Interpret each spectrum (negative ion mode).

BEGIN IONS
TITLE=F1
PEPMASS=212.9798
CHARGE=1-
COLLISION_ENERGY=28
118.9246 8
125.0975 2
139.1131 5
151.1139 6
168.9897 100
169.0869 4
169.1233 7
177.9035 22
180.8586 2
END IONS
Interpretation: Neutral losses: CO2 to 168.9897. [M-H]- of C4HF7O2; probably PFBA, O=C(O)C(F)(F)C(F)(F)C(F)(F)F or a near isomer. Estimated probability 0.84. Eluted at 2.3 min.
Structure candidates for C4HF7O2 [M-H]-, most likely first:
- 48% PFBA, O=C(O)C(F)(F)C(F)(F)C(F)(F)F
- 52% none of these

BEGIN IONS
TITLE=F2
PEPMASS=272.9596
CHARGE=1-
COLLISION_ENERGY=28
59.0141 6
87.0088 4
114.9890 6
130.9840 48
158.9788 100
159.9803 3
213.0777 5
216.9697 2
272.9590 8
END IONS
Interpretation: Reads as inorganic or metal-containing ion. Estimated probability 0.80. Eluted at 2.3 min.

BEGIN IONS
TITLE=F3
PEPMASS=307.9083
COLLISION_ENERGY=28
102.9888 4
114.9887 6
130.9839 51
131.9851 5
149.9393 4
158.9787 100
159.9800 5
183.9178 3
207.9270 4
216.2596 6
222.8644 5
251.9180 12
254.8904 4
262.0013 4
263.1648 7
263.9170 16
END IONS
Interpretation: Reads as inorganic or metal-containing ion. Estimated probability 0.80. Eluted at 2.3 min.

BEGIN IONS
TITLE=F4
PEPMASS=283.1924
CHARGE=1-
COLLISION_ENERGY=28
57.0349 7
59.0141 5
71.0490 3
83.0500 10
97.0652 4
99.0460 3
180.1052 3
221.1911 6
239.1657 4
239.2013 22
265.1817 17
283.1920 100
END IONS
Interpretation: Neutral losses: H2O to 265.1817. C16H27O4-; most likely C16H28O4 as [M-H]-. No structure assigned. Estimated probability 0.89. The spectrum may be mixed. Eluted at 2.3 min.

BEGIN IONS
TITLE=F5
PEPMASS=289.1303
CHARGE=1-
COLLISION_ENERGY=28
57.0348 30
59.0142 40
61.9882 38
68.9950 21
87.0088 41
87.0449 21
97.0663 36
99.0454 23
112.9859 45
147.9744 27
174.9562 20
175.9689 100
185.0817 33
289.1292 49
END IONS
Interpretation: Best ion formula, uncertain: C13H21O7-. Another ion of the same compound would help confirm this. Eluted at 2.3 min.

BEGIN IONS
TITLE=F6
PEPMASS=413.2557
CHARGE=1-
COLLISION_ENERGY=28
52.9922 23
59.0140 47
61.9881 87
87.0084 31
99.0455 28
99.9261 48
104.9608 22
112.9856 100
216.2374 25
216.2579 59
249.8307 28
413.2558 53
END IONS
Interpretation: Best ion formula, uncertain: C22H37O7-. This scan alone may not settle the call. Much of the strong signal is not assigned to this ion. The spectrum may be mixed. Eluted at 2.3 min.

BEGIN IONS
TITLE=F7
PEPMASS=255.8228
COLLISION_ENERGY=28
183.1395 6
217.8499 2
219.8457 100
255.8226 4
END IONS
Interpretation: Reads as inorganic or metal-containing ion. This scan alone may not settle the call. Estimated probability 0.78. The spectrum may be mixed. Eluted at 2.3 min.

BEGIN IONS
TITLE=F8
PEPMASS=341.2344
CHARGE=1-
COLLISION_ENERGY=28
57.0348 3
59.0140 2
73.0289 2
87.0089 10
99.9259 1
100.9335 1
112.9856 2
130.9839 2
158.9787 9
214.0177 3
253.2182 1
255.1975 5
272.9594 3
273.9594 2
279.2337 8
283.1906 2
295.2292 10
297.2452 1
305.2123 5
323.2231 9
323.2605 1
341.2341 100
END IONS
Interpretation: Neutral losses: H2O to 323.2231, 2 H2O to 305.2123, CO2 to 297.2452, CH2O2 to 295.2292. Best ion formula, uncertain: C19H33O5-. Estimated probability 0.83. Eluted at 2.3 min.

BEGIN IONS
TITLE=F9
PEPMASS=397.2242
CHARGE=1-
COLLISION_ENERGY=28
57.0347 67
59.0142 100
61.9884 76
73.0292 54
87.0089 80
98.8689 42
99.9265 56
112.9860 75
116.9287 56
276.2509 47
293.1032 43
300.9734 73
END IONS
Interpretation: Best ion formula, uncertain: C21H33O7-. This scan alone may not settle the call. Eluted at 2.3 min.

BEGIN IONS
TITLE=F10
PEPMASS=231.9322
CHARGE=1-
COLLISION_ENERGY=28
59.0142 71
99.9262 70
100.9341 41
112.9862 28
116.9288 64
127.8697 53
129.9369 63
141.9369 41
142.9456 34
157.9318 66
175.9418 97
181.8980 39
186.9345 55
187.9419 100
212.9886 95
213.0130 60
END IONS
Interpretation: Reads as inorganic or metal-containing ion. Estimated probability 0.65. Eluted at 2.3 min.

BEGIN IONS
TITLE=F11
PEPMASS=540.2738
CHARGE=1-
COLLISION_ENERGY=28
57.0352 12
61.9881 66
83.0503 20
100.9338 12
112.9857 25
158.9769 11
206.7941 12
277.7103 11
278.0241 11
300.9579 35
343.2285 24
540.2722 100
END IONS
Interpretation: The ion is C27H43NO8P-. Likely class: Glycerophospholipids. This scan alone may not settle the call. Estimated probability 0.95. Eluted at 2.3 min.

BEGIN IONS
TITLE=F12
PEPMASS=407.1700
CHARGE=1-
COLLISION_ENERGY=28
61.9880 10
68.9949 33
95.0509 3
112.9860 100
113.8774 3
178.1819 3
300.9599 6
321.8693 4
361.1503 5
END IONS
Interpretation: [M+CF3COO]- of C17H26O4; best candidate, uncertain: CC(C)(C)C1=CC(O)(CCC(=O)O)C=C(C(C)(C)C)C1=O. Another ion of the same compound would help confirm this. Estimated probability 0.60. Eluted at 2.3 min.

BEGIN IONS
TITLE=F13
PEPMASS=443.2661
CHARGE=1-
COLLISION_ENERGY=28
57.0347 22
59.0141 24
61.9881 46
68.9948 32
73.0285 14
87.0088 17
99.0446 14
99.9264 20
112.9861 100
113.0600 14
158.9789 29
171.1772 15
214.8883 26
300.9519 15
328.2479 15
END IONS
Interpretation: Best ion formula, uncertain: C23H39O8-. Another ion of the same compound would help confirm this. Much of the strong signal is not assigned to this ion. The spectrum may be mixed. Eluted at 2.3 min.

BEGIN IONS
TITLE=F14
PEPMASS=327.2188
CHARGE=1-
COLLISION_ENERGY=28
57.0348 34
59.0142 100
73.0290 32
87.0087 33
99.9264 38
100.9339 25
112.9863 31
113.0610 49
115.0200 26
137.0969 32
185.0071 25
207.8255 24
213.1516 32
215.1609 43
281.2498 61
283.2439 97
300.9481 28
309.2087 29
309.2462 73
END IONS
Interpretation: Fragments with one fitting formula: 113.0610 C6H9O2-, 59.0142 C2H3O2-, 57.0348 C3H5O-. No formula scored well. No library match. The spectrum may be mixed. Eluted at 2.3 min.

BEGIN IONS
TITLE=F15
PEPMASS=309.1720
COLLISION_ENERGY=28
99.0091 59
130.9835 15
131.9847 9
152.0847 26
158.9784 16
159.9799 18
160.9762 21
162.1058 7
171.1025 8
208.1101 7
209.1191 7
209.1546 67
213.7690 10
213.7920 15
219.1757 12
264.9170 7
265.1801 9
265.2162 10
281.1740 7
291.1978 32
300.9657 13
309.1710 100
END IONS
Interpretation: Best ion formula, uncertain: C17H25O5-. Eluted at 2.3 min.

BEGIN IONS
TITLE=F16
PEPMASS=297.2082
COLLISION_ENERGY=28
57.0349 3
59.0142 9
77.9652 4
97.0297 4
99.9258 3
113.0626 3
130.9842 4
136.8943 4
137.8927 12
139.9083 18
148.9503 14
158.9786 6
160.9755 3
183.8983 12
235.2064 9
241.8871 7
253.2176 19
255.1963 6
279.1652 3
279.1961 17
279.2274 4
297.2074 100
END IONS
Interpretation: Neutral losses: CO2 to 253.2176. Fragment formulas: 279.1961 C17H27O3-, 253.2176 C16H29O2-, 235.2064 C16H27O-. Best ion formula, uncertain: C17H29O4-. The spectrum may be mixed. Eluted at 2.3 min.

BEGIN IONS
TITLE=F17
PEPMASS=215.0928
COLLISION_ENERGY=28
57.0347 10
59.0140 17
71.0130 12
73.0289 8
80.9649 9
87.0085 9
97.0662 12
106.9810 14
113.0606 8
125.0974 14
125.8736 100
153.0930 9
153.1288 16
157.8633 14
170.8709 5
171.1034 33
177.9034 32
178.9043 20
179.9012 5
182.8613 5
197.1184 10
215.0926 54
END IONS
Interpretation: Neutral losses: CO2 to 171.1034. Peaks explained: 171.1034 C9H15O3-, 125.0974 C8H13O-, 97.0662 C6H9O-, 59.0140 C2H3O2-. Best ion formula, uncertain: C10H15O5-. The spectrum may be mixed. Eluted at 2.3 min.

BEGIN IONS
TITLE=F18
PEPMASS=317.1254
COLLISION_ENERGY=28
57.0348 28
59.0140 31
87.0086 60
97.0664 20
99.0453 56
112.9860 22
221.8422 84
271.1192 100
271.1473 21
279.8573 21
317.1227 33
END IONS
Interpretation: Neutral losses: CH2O2 to 271.1192. The ion is C14H21O8-. This scan alone may not settle the call. Estimated probability 0.92. The spectrum may be mixed. Eluted at 2.4 min.

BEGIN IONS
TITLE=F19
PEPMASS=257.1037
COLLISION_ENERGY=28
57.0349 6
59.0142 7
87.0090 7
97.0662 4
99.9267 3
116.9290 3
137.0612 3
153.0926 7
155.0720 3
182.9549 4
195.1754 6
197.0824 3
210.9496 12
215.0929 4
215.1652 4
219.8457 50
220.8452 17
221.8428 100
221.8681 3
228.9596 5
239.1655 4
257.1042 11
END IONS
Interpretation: Best ion formula, uncertain: C12H17O6-. Another ion of the same compound would help confirm this. Much of the strong signal is not assigned to this ion. The spectrum may be mixed. Eluted at 2.4 min.

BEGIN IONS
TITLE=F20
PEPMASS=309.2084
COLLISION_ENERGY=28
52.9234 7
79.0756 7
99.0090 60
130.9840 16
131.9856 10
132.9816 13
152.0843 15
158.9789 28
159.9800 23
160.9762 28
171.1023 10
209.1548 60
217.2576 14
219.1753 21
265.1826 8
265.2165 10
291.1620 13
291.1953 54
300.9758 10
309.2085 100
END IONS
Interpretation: Best ion formula, uncertain: C18H29O4-. This scan alone may not settle the call. The spectrum may be mixed. Eluted at 2.4 min.

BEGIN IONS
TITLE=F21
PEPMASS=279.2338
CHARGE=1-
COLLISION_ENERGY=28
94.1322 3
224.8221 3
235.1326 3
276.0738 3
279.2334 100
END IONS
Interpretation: Best ion formula, uncertain: C18H31O2-. Eluted at 2.4 min.

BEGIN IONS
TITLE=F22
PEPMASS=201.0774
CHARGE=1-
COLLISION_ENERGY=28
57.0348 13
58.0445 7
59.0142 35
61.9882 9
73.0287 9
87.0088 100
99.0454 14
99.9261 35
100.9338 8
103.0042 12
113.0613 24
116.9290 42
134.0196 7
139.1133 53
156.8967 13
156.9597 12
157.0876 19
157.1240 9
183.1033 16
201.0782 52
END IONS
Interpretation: Best ion formula, uncertain: C9H13O5-. This spectrum alone may not be enough to confirm it. Estimated probability 0.64. The spectrum may be mixed. Eluted at 2.4 min.

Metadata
Organism or sample type: Mus musculus
Mass spectrometer: Thermo Q Exactive HF hybrid Orbitrap
Preparation in this study: Liver homogenised in PBS, SPLASH internal standards, Bligh-Dyer extraction, resuspended in methanol:chloroform 9:1; Vanquish UHPLC with Q Exactive HF, data-dependent acquisition, positive and negative ESI.
Study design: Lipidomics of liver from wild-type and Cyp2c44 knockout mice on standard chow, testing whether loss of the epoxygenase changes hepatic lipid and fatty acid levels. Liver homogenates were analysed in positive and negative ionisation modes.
Medium: standard chow diet
Material: liver
Title: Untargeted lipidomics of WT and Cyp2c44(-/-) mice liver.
